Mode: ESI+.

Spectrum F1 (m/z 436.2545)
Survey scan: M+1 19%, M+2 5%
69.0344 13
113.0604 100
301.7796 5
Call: Tentatively C=C(C)C(=O)OCCOCCOCCOCCOCCOCCOC(=O)C(=C)C (C20H34O9, [M+NH4]+). Likely class: Carboxylic acids and derivatives. (p = 0.68). Observed at 4.4 min. CE 40.
Chance of each structure for C20H34O9 [M+NH4]+: C=C(C)C(=O)OCCOCCOCCOCCOCCOCCOC(=O)C(=C)C: 0.68; none of these: 0.32
Peaks: 69.0344 = C4H5O+; 113.0604 = C6H9O2+

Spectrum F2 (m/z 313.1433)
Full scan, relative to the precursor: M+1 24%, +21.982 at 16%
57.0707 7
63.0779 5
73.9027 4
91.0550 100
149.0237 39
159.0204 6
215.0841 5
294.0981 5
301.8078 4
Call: Likely Benzyl butyl phthalate, CCCCOC(=O)c1ccccc1C(=O)OCc1ccccc1 or a close isomer (C19H20O4, [M+H]+). Likely class: Benzene and substituted derivatives. (p = 0.81). Observed at 4.4 min. CE 40.
Chance of each structure for C19H20O4 [M+H]+: Benzyl butyl phthalate, CCCCOC(=O)c1ccccc1C(=O)OCc1ccccc1: 0.81; none of these: 0.19
Peaks: 57.0707 = C4H9+; 91.0550 = C7H7+; 149.0237 = C8H5O3+

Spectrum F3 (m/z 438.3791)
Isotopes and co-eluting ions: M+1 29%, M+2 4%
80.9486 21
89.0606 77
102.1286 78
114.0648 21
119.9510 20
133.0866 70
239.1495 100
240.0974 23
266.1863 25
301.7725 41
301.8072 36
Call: Ion formula probably C23H52NO6+. Likely class: Organooxygen compounds. (p = 0.75). Observed at 4.5 min. CE 40.
Peaks: 239.1495 = C10H23O6+

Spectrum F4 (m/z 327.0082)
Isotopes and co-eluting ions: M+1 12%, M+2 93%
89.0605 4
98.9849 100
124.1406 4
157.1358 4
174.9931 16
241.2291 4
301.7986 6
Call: Ion formula C9H19Cl3O4P+; adduct and structure open. Observed at 4.3 min. CE 40.

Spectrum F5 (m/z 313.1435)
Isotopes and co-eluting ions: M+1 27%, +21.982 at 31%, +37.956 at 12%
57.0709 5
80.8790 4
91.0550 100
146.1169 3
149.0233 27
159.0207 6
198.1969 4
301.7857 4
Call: Likely Benzyl butyl phthalate, CCCCOC(=O)c1ccccc1C(=O)OCc1ccccc1 or a close isomer (C19H20O4, [M+H]+). Likely class: Benzene and substituted derivatives. This scan alone may not settle the call. (p = 0.80). Observed at 4.5 min. CE 40.
Chance of each structure for C19H20O4 [M+H]+: Benzyl butyl phthalate, CCCCOC(=O)c1ccccc1C(=O)OCc1ccccc1: 0.80; none of these: 0.20
Peaks: 57.0709 = C4H9+; 91.0550 = C7H7+; 149.0233 = C8H5O3+

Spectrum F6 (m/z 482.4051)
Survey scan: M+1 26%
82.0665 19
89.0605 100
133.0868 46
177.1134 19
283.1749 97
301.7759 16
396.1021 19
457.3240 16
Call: C25H56NO7+; most likely C25H52O7 as [M+NH4]+. No structure assigned. Likely class: Organooxygen compounds. This scan alone may not settle the call. (p = 0.91). Observed at 4.6 min. CE 40.
Chance of each structure for C25H52O7 [M+NH4]+: CCCCCCCCCCCCCOCCOCCOCCOCCOCCOCCO: 0.23; CCCCCCCCCCCC(C)OCCOCCOCCOCCOCCOCCO (in silico): 0.05; none of these: 0.72

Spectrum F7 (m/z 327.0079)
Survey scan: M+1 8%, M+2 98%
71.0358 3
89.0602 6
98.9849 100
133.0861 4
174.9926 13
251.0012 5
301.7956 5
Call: Ion formula probably C9H19Cl3O4P+. (p = 0.80). Observed at 4.4 min. CE 40.
Chance of each structure for C9H18Cl3O4P [M+H]+: Tris(2-chloropropyl) phosphate, CC(Cl)COP(=O)(OCC(C)Cl)OCC(C)Cl: 0.19; Tris(1-chloro-2-propyl)phosphate, CC(CCl)OP(=O)(OC(C)CCl)OC(C)CCl: 0.17; bis(1-chloropropan-2-yl) 2-chloropropyl phosphate, CC(Cl)COP(=O)(OC(C)CCl)OC(C)CCl: 0.06; 1-chloropropan-2-yl bis(2-chloropropyl) phosphate, CC(Cl)COP(=O)(OCC(C)Cl)OC(C)CCl: 0.04; Tris(3-chloropropyl) phosphate, O=P(OCCCCl)(OCCCCl)OCCCCl: 0.04; none of these: 0.50

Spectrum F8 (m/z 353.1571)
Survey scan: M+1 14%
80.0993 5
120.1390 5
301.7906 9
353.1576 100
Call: Ion formula C16H26NaO7+; adduct and structure open. Another ion of the same compound would help confirm this. Observed at 4.3 min. CE 40.

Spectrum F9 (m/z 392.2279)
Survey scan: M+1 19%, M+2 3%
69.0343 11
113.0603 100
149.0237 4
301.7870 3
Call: [M+NH4]+ of C18H30O8; a weak lead is C=C(C)C(=O)OCCOCCOCCOCCOCCOC(=O)C(=C)C or something close to it. (p = 0.52). Observed at 4.3 min. CE 40.
Chance of each structure for C18H30O8 [M+NH4]+: C=C(C)C(=O)OCCOCCOCCOCCOCCOC(=O)C(=C)C: 0.37; none of these: 0.63
Peaks: 69.0343 = C4H5O+; 113.0603 = C6H9O2+

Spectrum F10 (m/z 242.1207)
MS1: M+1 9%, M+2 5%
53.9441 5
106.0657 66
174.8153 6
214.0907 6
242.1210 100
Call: Ion formula probably C12H20NO2S+. Likely class: Benzene and substituted derivatives. (p = 0.65). Observed at 4.4 min. CE 40.
Peaks: 106.0657 = C7H8N+; 214.0907 = C10H16NO2S+; 242.1210 = C12H20NO2S+ (precursor)

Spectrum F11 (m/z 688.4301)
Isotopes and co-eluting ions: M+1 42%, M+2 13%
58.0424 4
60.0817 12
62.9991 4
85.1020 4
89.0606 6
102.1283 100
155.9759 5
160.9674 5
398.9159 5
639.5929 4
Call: Low-mass fragments fit 102.1283 C6H16N+, 89.0606 C4H9O2+. Formula candidates: C32H66NO12S+ 0.28. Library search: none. Observed at 4.3 min. CE 40.

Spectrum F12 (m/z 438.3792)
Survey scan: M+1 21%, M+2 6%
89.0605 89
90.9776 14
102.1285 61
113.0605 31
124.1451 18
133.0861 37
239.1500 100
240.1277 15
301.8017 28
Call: Ion formula probably C23H52NO6+. Likely class: Organooxygen compounds. (p = 0.75). Observed at 4.5 min. CE 40.
Peaks: 113.0605 = C6H9O2+; 239.1500 = C10H23O6+

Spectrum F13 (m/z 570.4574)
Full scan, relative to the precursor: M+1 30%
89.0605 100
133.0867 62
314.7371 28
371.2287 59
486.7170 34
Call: C29H64NO9+; most likely C29H60O9 as [M+NH4]+. No structure assigned. Likely class: Organooxygen compounds. This scan alone may not settle the call. (p = 0.90). Observed at 4.6 min. CE 40.
Chance of each structure for C29H60O9 [M+NH4]+: CCCCCCCCCCCC(C)OCCOCCOCCOCCOCCOCCOCCOCCO: 0.23; CCCCCCCCCCCCCOCCOCCOCCOCCOCCOCCOCCOCCO: 0.13; CCCCCCCCCCC(CC)OCCOCCOCCOCCOCCOCCOCCOCCO (in silico): 0.03; CCCCCCC(CCCCCC)OCCOCCOCCOCCOCCOCCOCCOCCO (in silico): 0.03; none of these: 0.58
Peaks: 89.0605 = C4H9O2+; 133.0867 = C6H13O3+

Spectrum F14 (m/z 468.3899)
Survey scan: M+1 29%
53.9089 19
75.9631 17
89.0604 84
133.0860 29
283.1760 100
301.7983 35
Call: C24H54NO7+; most likely C24H50O7 as [M+NH4]+. No structure assigned. Likely class: Organooxygen compounds. (p = 0.74). Observed at 4.5 min. CE 40.
Chance of each structure for C24H50O7 [M+NH4]+: Hexaethylene glycol monododecyl ether, CCCCCCCCCCCCOCCOCCOCCOCCOCCOCCO: 0.14; CCCCCCCCCCC(C)OCCOCCOCCOCCOCCOCCO (in silico): 0.10; CC(C)CC(C)CC(CC(C)C)OCCOCCOCCOCCOCCOCCO: 0.05; none of these: 0.71
Peaks: 283.1760 = C12H27O7+

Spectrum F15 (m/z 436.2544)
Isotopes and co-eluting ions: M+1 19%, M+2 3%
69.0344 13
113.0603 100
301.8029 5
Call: Tentatively C=C(C)C(=O)OCCOCCOCCOCCOCCOCCOC(=O)C(=C)C (C20H34O9, [M+NH4]+). Likely class: Carboxylic acids and derivatives. (p = 0.68). Observed at 4.5 min. CE 40.
Chance of each structure for C20H34O9 [M+NH4]+: C=C(C)C(=O)OCCOCCOCCOCCOCCOCCOC(=O)C(=C)C: 0.68; none of these: 0.32
Peaks: 69.0344 = C4H5O+; 113.0603 = C6H9O2+

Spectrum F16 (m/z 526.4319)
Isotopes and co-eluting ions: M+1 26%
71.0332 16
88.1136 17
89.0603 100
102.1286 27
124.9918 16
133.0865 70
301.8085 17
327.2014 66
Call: Ion formula C27H60NO8+; adduct and structure open. Likely class: Organooxygen compounds. This scan alone may not settle the call. (p = 0.97). Observed at 4.3 min. CE 40.

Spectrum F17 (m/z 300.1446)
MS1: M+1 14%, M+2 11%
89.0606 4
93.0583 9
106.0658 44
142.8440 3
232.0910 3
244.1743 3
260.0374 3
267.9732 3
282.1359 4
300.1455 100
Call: Formula candidates: C14H22NO6+ 0.89. Top candidate: [M+H]+ of C14H21NO6. Assuming C14H22NO6+: fragments: 282.1359 C14H20NO5+, 106.0658 C7H8N+, 89.0606 C4H9O2+. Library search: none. Observed at 4.3 min. CE 40.

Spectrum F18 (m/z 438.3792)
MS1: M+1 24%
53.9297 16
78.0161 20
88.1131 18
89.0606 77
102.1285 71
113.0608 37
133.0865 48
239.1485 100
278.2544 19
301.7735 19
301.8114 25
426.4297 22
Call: Ion formula C23H52NO6+; adduct and structure open. This scan alone may not settle the call. (p = 0.94). Observed at 4.4 min. CE 40.
Peaks: 113.0608 = C6H9O2+

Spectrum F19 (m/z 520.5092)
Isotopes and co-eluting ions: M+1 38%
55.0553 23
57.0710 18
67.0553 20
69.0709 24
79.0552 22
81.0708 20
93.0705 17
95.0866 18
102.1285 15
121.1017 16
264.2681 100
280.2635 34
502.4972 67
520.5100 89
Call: Ion formula C34H66NO2+; adduct and structure open. Observed at 4.5 min. CE 40.

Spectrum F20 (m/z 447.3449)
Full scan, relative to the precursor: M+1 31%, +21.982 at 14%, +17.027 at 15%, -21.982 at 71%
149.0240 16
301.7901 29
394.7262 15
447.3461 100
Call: Ion formula probably C26H48NaO4+. This scan alone may not settle the call. Observed at 4.5 min. CE 40.

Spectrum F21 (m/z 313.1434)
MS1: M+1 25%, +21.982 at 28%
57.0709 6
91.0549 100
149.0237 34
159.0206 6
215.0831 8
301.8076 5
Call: Likely Benzyl butyl phthalate, CCCCOC(=O)c1ccccc1C(=O)OCc1ccccc1 or a close isomer (C19H20O4, [M+H]+). Likely class: Benzene and substituted derivatives. (p = 0.82). Observed at 4.3 min. CE 40.
Chance of each structure for C19H20O4 [M+H]+: Benzyl butyl phthalate, CCCCOC(=O)c1ccccc1C(=O)OCc1ccccc1: 0.82; none of these: 0.18
Peaks: 57.0709 = C4H9+; 91.0549 = C7H7+; 149.0237 = C8H5O3+

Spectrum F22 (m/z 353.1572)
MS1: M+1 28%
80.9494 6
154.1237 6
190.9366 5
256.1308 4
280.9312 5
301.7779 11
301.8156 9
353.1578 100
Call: Ion formula C16H26NaO7+; adduct and structure open. Another ion of the same compound would help confirm this. Observed at 4.4 min. CE 40.

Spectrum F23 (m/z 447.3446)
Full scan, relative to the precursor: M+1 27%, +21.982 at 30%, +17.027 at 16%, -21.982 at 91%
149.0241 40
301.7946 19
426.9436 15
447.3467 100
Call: Ion formula probably C26H48NaO4+. Observed at 4.4 min. CE 40.

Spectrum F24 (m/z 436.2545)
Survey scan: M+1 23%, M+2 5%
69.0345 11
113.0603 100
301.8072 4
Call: Tentatively C=C(C)C(=O)OCCOCCOCCOCCOCCOCCOC(=O)C(=C)C (C20H34O9, [M+NH4]+). Likely class: Carboxylic acids and derivatives. (p = 0.68). Observed at 4.4 min. CE 40.
Chance of each structure for C20H34O9 [M+NH4]+: C=C(C)C(=O)OCCOCCOCCOCCOCCOCCOC(=O)C(=C)C: 0.68; none of these: 0.32
Peaks: 69.0345 = C4H5O+; 113.0603 = C6H9O2+

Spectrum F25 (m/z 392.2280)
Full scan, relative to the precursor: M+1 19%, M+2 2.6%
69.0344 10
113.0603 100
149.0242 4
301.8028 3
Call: Tentatively C=C(C)C(=O)OCCOCCOCCOCCOCCOC(=O)C(=C)C (C18H30O8, [M+NH4]+). (p = 0.67). Observed at 4.4 min. CE 40.
Chance of each structure for C18H30O8 [M+NH4]+: C=C(C)C(=O)OCCOCCOCCOCCOCCOC(=O)C(=C)C: 0.67; none of these: 0.33
Peaks: 69.0344 = C4H5O+; 113.0603 = C6H9O2+

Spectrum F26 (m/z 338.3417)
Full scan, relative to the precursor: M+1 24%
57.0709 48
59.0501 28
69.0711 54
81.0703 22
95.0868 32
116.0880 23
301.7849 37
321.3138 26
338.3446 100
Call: Ion formula probably C22H44NO+. (p = 0.87). Observed at 4.4 min. CE 40.
Peaks: 57.0709 = C4H9+; 59.0501 = C3H7O+; 69.0711 = C5H9+; 81.0703 = C6H9+; 95.0868 = C7H11+; 338.3446 = C22H44NO+ (precursor)

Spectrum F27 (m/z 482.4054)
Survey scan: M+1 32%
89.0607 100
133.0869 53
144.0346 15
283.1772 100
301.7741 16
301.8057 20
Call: C25H56NO7+; most likely C25H52O7 as [M+NH4]+. No structure assigned. Likely class: Organooxygen compounds. (p = 0.90). Observed at 4.4 min. CE 40.
Chance of each structure for C25H52O7 [M+NH4]+: CCCCCCCCCCCCCOCCOCCOCCOCCOCCOCCO: 0.28; CCCCCCCCCCCC(C)OCCOCCOCCOCCOCCOCCO (in silico): 0.06; none of these: 0.66
Peaks: 283.1772 = C12H27O7+

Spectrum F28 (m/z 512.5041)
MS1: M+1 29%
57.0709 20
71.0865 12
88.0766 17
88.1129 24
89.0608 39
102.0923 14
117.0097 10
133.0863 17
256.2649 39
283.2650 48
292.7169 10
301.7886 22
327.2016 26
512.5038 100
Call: Low-mass fragments fit 133.0863 C6H13O3+, 102.0923 C5H12NO+, 88.1129 C5H14N+, 88.0766 C4H10NO+. Commonly read as 133.0863 (polyethylene glycol unit), though other structures fit. Formula: undetermined. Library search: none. Observed at 4.5 min. CE 40.

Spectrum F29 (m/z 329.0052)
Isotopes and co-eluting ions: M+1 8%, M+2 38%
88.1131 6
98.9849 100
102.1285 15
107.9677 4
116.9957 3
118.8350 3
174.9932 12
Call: Ion formula probably C9H19Cl3O4P+. The selected precursor is its M+2 isotope peak. Observed at 4.3 min. CE 40.

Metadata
MS platform: Thermo Q Exactive HF hybrid Orbitrap
Run type: blank
Dataset: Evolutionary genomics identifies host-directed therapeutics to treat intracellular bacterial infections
